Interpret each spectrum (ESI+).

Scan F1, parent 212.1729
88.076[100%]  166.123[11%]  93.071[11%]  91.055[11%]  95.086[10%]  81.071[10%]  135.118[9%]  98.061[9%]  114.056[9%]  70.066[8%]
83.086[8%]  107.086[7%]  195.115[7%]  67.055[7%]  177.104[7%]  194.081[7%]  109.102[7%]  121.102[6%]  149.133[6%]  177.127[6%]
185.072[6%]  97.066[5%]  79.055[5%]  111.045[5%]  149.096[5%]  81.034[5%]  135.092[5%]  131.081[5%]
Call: Tentative composition C13H23O2+. What was isolated is the M+1 isotope of that ion. RT 10.9 min.

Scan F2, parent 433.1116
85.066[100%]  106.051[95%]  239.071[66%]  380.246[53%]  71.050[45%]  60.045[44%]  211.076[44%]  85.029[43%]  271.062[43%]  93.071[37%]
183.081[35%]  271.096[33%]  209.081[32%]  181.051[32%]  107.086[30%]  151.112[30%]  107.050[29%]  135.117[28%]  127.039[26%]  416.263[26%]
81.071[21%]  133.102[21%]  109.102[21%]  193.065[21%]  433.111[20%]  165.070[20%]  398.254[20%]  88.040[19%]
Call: By mass alone: 151.112 C10H15O+, 135.117 C10H15+, 133.102 C10H13+, 127.039 C6H7O3+, 109.102 C8H13+, 107.086 C8H11+, 107.050 C7H7O+, 106.051 C3H8NO3+, 93.071 C7H9+, 88.040 C3H6NO2+, 85.066 C5H9O+, 85.029 C4H5O2+, 81.071 C6H9+, 71.050 C4H7O+. RT 10.9 min.

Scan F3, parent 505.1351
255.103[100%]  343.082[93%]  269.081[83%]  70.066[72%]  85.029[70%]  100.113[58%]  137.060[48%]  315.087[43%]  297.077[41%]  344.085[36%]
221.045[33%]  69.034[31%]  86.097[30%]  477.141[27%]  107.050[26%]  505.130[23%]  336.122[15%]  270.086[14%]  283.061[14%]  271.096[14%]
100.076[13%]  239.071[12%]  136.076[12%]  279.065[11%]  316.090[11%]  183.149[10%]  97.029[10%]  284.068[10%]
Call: Precursor loses CO to 477.141. By mass alone: 107.050 C7H7O+, 100.113 C6H14N+, 100.076 C5H10NO+, 97.029 C5H5O2+, 86.097 C5H12N+, 85.029 C4H5O2+, 69.034 C4H5O+. RT 10.9 min.

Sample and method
Organism: Cyrtopodium glutiniferum
Acquired on: Q Exactive Plus
Preparation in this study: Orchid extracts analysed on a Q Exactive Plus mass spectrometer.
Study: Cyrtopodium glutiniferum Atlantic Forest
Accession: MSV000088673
